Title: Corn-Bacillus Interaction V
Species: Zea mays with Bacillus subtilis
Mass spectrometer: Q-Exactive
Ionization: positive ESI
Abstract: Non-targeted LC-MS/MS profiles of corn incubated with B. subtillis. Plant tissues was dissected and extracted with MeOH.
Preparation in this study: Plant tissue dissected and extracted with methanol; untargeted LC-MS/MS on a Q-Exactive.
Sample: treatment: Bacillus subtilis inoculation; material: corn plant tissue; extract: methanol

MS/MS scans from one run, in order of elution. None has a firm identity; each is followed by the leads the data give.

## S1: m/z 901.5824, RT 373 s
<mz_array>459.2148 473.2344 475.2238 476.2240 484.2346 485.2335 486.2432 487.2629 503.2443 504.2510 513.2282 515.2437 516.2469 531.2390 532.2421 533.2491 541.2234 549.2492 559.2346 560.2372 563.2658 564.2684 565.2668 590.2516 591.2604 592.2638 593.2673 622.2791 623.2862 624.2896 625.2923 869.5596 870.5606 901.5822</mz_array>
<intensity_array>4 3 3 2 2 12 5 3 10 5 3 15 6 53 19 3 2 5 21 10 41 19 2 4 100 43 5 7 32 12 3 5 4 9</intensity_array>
<assignment>"" "" "" "" "" "" "C34H32NO2+" "" "" "" "" "" "" "C33H31N4O3+" "" "" "" "C33H33N4O4+" "C34H31N4O4+" "" "C34H35N4O4+" "" "" "" "C35H35N4O5+" "" "" "" "C36H39N4O6+" "" "" "C55H73N4O5+ (CH4O lost)" "" "precursor"</assignment>
Result: Likely formula C56H76N4O6 ([M+H]+, ion C56H77N4O6+). Estimated probability 0.74.
Possible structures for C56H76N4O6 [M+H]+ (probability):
- C=CC1=C(C)C2=NC1=CC1=NC(=CC3=C(C)C4=C(O)C(OC)(C(=O)OC)C(=C5NC(=C2)C(C)C5CCC(=O)OCC=C(C)CCCC(C)CCCC(C)CCCC(C)C)C4=N3)C(CC)=C1C: 19%
- not listed: 81%

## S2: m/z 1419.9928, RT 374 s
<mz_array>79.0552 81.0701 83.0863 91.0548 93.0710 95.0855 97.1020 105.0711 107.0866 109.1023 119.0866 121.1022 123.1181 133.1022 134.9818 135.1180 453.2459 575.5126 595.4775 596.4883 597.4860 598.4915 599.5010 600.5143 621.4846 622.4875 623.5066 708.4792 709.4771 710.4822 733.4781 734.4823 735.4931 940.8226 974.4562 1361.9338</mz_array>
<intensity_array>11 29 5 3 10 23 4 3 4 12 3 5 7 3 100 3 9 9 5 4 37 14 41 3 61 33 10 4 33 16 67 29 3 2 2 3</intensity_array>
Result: Fragments with one fitting formula: 95.0855 C7H11+, 81.0701 C6H9+.

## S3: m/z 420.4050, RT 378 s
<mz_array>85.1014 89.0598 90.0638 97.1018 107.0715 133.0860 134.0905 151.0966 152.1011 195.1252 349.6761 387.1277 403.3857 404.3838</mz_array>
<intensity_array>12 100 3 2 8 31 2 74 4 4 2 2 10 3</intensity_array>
<assignment>"C6H13+" "" "" "" "" "" "" "C6H15O4+" "" "" "" "" "" ""</assignment>
Result: Tentatively 2-[2-(2-octadecoxyethoxy)ethoxy]ethanol, CCCCCCCCCCCCCCCCCCOCCOCCOCCO or a related isomer (C24H50O4, [M+NH4]+). Estimated probability 0.66.
Possible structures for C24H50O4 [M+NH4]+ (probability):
- 2-[2-(2-octadecoxyethoxy)ethoxy]ethanol, CCCCCCCCCCCCCCCCCCOCCOCCOCCO: 66%
- CC(C)CCCCCCCCCCCCCCCOCCOCCOCCO (in silico): 3%
- not listed: 31%

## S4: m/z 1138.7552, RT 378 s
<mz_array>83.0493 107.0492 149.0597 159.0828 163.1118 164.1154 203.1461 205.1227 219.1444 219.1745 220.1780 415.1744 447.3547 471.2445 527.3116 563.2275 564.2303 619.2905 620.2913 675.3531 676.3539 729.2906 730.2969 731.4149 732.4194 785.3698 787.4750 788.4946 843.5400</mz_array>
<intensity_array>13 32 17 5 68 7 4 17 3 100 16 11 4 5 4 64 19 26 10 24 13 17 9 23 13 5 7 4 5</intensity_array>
<assignment>"C5H7O+" "C7H7O+" "C9H9O2+" "" "C11H15O+" "" "" "C13H17O2+" "" "C15H23O+" "" "C23H27O7+" "" "C20H39O12+" "" "" "" "" "" "C40H51O9+" "" "C41H45O12+" "" "C44H59O9+" "" "" "" "" "C52H75O9+"</assignment>
Result: Best ion formula, uncertain: C69H104NO12+. Estimated probability 0.55.
Possible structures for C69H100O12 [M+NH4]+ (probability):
- CC(C)(C)c1cc(CCC(=O)OC(OC(=O)CCc2cc(C(C)(C)C)c(O)c(C(C)(C)C)c2)(OC(=O)CCc2cc(C(C)(C)C)c(O)c(C(C)(C)C)c2)OC(=O)CCc2cc(C(C)(C)C)c(O)c(C(C)(C)C)c2)cc(C(C)(C)C)c1O: 11%
- CC(C)(C)c1cc(CCC(=O)OCC(COC(=O)CCc2cc(C(C)(C)C)c(O)c(C(C)(C)C)c2)(COC(=O)CCc2cc(C(C)(C)C)c(O)c(C(C)(C)C)c2)COC(=O)CCc2cc(C(C)(C)C)c(O)c(C(C)(C)C)c2)ccc1O: 9%
- not listed: 80%

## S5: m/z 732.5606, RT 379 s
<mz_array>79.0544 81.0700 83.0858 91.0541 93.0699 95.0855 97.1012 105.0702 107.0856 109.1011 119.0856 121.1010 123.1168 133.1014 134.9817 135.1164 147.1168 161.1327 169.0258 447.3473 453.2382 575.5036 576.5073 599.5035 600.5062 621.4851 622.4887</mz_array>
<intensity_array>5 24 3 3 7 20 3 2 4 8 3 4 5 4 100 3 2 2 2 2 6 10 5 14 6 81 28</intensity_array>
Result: Fragments with one fitting formula: 109.1011 C8H13+, 95.0855 C7H11+, 93.0699 C7H9+, 81.0700 C6H9+.

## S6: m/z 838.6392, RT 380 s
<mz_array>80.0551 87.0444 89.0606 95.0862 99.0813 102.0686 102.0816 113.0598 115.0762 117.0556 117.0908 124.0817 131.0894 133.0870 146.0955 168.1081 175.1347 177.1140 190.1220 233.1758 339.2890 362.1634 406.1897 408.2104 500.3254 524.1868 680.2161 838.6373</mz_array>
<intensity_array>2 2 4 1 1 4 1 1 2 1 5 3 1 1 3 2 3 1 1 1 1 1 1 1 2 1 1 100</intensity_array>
<assignment>"" "C4H7O2+" "" "C7H11+" "C6H11O+" "" "" "C6H9O2+" "C6H11O2+" "C5H9O3+" "C6H13O2+" "" "" "" "" "" "C12H17N+•" "" "C12H16NO+" "C12H25O4+" "C21H39O3+" "" "" "" "" "" "" "precursor"</assignment>
Result: Likely the lipid HexCer 40:1;O4 (C46H89NO10, [M+Na]+). Another ion of the same compound would help confirm this. Estimated probability 0.79.

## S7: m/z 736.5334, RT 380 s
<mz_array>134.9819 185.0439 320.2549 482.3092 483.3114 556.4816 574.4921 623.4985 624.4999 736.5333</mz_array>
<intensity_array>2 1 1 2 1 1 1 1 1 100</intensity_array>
<assignment>"" "C8H9O5+" "C18H35NNaO2+" "C24H45NNaO7+" "" "" "" "" "" "precursor"</assignment>
Result: Best ion formula, uncertain: C40H75NNaO9+. Estimated probability 0.68.

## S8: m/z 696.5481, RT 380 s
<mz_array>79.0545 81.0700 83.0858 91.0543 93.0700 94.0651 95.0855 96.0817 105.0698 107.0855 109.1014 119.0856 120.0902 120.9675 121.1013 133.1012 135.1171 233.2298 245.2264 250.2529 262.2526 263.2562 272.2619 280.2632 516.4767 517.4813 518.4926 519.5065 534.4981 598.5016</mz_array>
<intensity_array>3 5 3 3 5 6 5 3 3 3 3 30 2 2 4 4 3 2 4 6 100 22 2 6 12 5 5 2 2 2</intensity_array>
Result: Fragments with one fitting formula: 119.0856 C9H11+, 95.0855 C7H11+, 94.0651 C6H8N+, 93.0700 C7H9+, 81.0700 C6H9+.

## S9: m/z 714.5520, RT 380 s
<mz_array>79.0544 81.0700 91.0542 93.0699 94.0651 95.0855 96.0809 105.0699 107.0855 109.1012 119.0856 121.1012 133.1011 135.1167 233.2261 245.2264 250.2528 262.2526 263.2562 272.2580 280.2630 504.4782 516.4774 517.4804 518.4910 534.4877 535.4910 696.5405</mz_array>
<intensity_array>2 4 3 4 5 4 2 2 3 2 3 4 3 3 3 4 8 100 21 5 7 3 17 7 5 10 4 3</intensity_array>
<assignment>"" "C6H9+" "" "" "C6H8N+" "C7H11+" "" "" "" "" "" "C9H13+" "" "" "" "C18H29+" "C17H32N+" "C18H32N+" "" "C16H34NO2+" "C18H34NO+" "" "C34H62NO2+" "" "" "C34H64NO3+" "" ""</assignment>
Result: Tentatively the lipid HexCer 34:2;O3 (C40H75NO9, [M+H]+). Estimated probability 0.52.

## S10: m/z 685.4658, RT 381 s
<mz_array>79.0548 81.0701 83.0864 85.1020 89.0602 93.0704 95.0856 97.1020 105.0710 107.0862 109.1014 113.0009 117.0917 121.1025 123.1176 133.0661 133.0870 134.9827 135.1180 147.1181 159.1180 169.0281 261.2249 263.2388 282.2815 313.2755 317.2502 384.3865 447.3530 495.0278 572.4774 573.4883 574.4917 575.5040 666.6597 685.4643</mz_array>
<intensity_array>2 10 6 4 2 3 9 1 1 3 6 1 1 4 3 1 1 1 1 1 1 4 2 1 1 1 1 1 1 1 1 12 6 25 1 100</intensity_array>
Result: Fragments with one fitting formula: 109.1014 C8H13+, 107.0862 C8H11+, 95.0856 C7H11+, 93.0704 C7H9+, 89.0602 C4H9O2+, 81.0701 C6H9+, 79.0548 C6H7+.

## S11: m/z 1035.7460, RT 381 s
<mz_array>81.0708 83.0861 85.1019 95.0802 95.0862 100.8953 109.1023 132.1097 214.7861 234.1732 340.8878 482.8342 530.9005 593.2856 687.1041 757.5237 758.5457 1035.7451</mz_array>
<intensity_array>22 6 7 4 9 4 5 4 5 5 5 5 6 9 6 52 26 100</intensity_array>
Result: Fragments with one fitting formula: 95.0862 C7H11+, 85.1019 C6H13+, 83.0861 C6H11+.

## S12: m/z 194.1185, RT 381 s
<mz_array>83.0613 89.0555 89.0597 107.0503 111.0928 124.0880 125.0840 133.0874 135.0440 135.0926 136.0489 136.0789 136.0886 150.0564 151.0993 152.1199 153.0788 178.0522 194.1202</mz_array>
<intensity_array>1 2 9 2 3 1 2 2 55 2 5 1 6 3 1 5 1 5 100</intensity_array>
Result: Neutral losses: C3H9N to 135.0440. Fragments with one fitting formula: 89.0597 C4H9O2+. Formula candidates: C11H16NO2+, score 0.31.

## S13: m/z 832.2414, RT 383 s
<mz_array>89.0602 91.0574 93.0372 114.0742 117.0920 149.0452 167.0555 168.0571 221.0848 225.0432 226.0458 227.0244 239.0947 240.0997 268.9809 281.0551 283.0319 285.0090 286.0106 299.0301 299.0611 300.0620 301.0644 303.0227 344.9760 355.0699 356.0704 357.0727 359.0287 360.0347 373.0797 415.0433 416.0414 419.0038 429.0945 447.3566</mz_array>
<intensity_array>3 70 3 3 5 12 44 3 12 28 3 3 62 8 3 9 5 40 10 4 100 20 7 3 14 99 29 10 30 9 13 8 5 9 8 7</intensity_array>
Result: Reads as siloxane background ion. Estimated probability 0.95.

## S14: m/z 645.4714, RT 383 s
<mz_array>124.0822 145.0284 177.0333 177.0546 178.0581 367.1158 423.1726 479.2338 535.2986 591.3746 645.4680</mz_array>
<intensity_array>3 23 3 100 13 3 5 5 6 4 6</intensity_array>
<assignment>"" "C9H5O2+" "" "C10H9O3+" "" "" "" "" "" "" "precursor"</assignment>
Result: Likely formula C37H66O7 ([M+Na]+, ion C37H66NaO7+). Another ion of the same compound would help confirm this. Estimated probability 0.85.

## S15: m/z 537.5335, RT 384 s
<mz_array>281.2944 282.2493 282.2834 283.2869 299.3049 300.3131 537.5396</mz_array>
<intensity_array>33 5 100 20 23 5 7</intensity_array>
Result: The ion is C34H69N2O2+. Some main peaks are unassigned, so the spectrum may be mixed.

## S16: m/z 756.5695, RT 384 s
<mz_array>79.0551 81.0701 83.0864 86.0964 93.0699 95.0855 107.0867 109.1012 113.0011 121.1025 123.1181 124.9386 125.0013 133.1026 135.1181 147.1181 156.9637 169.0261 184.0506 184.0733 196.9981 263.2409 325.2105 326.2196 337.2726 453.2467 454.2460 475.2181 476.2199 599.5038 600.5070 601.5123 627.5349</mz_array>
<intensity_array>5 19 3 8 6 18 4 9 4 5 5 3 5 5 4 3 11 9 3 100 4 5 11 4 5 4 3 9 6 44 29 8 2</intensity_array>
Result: Fragments with one fitting formula: 109.1012 C8H13+, 95.0855 C7H11+, 93.0699 C7H9+, 86.0964 C5H12N+, 81.0701 C6H9+.
